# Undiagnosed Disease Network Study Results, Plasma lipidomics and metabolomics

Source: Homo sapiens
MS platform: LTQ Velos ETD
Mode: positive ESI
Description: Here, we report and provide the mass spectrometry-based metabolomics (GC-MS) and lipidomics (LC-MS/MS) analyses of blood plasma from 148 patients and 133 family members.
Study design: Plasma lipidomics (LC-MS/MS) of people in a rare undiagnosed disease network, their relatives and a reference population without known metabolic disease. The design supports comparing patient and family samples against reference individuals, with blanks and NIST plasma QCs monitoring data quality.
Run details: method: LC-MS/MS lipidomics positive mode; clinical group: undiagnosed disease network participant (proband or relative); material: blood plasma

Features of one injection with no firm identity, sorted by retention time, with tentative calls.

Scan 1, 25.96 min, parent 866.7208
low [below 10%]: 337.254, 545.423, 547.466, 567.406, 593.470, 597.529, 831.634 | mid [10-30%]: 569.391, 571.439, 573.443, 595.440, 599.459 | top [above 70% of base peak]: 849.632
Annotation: Ion formula C55H96NO6+; adduct and structure open. This scan alone may not settle the call. Some main peaks are unassigned, so the spectrum may be mixed.

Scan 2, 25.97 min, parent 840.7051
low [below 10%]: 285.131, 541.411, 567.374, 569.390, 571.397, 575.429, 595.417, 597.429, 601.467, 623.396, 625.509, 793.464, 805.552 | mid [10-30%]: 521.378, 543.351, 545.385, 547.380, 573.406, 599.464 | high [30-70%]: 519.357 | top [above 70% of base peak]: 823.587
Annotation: Ion formula probably C53H94NO6+. Some main peaks are unassigned, so the spectrum may be mixed.

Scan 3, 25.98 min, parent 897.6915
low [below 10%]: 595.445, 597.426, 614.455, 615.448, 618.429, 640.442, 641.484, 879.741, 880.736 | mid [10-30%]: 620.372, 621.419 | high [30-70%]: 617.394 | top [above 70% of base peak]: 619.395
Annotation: C57H94NaO6+; most likely C57H94O6 as [M+Na]+. No structure assigned. Likely class: Glycerolipids. This scan alone may not settle the call.
Peak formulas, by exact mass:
- m/z 597.426 C39H58NaO3+
- m/z 619.395 C37H56NaO6+

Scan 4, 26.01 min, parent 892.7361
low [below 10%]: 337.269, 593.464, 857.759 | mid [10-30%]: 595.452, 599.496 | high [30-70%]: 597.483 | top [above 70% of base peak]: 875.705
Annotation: Ion formula C57H98NO6+; adduct and structure open.

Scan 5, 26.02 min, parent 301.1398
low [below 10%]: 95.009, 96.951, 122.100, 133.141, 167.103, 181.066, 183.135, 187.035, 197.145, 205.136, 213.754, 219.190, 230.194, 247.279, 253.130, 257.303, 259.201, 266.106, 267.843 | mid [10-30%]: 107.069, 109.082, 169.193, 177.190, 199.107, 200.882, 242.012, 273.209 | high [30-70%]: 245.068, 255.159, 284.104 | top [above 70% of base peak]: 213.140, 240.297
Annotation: Ion formula probably C16H22NaO4+. This scan alone may not settle the call.

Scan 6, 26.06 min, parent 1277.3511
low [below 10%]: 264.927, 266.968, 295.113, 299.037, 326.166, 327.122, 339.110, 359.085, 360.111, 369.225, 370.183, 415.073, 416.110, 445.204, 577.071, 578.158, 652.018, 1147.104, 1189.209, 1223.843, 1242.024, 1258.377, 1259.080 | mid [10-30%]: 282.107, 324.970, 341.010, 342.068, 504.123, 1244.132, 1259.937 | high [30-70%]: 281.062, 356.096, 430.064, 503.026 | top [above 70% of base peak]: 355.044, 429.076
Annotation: Likely siloxane background ion. This scan alone may not settle the call.

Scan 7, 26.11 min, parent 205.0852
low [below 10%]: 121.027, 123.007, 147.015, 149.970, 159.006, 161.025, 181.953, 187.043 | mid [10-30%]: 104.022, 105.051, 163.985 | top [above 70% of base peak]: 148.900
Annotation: Ion formula probably C12H13O3+. This scan alone may not settle the call. Some main peaks are unassigned, so the spectrum may be mixed.

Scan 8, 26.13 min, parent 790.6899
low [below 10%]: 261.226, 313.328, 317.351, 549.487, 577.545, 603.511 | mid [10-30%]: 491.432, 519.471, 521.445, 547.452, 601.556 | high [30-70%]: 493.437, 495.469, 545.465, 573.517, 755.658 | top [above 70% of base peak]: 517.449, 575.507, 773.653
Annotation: Ion formula probably C49H92NO6+.

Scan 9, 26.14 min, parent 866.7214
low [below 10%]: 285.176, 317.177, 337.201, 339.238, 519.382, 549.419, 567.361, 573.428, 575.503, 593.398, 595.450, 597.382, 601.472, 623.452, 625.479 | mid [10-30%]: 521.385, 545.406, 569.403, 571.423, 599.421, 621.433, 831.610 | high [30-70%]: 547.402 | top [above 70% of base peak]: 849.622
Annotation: Ion formula probably C55H96NO6+.

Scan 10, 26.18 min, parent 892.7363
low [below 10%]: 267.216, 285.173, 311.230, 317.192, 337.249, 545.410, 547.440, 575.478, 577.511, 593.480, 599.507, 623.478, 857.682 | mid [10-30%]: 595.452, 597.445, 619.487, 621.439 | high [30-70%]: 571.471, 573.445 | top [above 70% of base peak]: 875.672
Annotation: Ion formula probably C57H98NO6+. Some main peaks are unassigned, so the spectrum may be mixed.

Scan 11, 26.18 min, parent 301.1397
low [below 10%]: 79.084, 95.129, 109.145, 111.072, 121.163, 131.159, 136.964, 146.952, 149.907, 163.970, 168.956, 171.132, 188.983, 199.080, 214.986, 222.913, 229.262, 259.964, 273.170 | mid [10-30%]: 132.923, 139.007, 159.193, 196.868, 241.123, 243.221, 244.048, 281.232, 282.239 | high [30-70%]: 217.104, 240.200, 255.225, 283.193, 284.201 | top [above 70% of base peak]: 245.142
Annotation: Ion formula probably C16H22NaO4+. This scan alone may not settle the call.

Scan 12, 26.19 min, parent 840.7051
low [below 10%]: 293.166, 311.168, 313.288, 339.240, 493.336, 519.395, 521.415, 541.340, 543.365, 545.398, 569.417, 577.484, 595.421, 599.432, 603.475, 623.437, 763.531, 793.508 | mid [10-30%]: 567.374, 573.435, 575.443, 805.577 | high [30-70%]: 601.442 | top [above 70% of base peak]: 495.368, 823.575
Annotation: Ion formula probably C53H94NO6+. Some main peaks are unassigned, so the spectrum may be mixed.

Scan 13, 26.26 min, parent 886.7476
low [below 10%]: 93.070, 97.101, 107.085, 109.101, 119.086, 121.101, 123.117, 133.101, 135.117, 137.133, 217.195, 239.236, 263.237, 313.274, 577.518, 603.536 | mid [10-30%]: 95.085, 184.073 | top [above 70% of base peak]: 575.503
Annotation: C55H100NO7+; most likely C55H96O7 as [M+NH4]+. No structure assigned.
Peak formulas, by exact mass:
- m/z 95.085 C7H11+
- m/z 109.101 C8H13+
- m/z 123.117 C9H15+
- m/z 184.073 C9H12O4+•
- m/z 239.236 C16H31O+
- m/z 263.237 C18H31O+
- m/z 313.274 C19H37O3+
- m/z 575.503 C37H67O4+
- m/z 577.518 C37H69O4+

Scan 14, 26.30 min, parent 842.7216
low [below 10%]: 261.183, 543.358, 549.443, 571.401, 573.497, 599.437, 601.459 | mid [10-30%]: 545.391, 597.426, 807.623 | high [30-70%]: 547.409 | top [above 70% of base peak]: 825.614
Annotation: Ion formula C53H96NO6+; adduct and structure open. This scan alone may not settle the call. Some main peaks are unassigned, so the spectrum may be mixed.

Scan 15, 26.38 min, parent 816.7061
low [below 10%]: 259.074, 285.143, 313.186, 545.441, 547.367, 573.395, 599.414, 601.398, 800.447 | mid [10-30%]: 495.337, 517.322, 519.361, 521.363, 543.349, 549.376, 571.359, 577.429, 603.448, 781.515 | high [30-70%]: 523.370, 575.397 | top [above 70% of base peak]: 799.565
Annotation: Ion formula probably C51H94NO6+. This scan alone may not settle the call. Some main peaks are unassigned, so the spectrum may be mixed.
